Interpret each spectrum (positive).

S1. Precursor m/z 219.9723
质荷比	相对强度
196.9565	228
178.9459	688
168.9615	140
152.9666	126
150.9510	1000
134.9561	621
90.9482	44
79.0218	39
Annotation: Reads as inorganic or metal-containing ion. Confidence 0.80. tR 71 s.

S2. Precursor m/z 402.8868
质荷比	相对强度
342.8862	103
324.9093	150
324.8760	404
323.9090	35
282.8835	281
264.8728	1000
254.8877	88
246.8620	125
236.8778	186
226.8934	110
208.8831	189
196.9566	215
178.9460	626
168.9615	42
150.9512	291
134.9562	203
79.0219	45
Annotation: Reads as inorganic or metal-containing ion. Confidence 0.80. tR 71 s.

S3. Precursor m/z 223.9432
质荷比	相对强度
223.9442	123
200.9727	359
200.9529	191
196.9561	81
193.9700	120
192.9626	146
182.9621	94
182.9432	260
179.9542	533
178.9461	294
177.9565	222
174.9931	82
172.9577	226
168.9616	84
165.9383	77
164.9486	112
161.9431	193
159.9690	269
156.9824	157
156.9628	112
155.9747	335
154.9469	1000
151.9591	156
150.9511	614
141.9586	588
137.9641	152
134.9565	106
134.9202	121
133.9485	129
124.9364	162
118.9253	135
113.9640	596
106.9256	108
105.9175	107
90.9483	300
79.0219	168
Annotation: Reads as inorganic or metal-containing ion. Confidence 0.80. tR 72 s.

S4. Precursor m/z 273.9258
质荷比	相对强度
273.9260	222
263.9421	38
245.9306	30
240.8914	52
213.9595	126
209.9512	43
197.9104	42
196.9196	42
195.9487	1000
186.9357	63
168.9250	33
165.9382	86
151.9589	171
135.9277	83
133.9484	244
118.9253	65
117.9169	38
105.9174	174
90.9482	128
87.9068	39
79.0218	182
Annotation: Reads as inorganic or metal-containing ion. Confidence 0.80. tR 73 s.

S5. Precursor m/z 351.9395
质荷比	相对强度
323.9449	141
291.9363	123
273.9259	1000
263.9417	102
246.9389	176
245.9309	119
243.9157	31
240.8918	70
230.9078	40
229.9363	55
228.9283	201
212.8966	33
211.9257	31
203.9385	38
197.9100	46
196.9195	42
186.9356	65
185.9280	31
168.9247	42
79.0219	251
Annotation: Reads as inorganic or metal-containing ion. Confidence 0.80. tR 73 s.

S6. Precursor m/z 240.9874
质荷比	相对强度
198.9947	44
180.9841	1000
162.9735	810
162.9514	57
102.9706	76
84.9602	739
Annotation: Reads as inorganic or metal-containing ion. Confidence 0.80. tR 73 s.

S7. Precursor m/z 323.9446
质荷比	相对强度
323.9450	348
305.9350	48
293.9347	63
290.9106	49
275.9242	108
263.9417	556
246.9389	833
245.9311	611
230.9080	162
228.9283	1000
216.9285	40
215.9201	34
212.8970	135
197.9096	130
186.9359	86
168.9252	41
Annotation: Reads as inorganic or metal-containing ion. Confidence 0.80. tR 74 s.

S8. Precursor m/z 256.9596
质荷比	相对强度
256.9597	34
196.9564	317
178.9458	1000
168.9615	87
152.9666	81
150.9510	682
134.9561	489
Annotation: Reads as inorganic or metal-containing ion. Confidence 0.80. tR 77 s.

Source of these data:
Acquired on: Q Exactive
Run type: standard
Treatment: no iron added
Material: siderophore standard mixture
Project: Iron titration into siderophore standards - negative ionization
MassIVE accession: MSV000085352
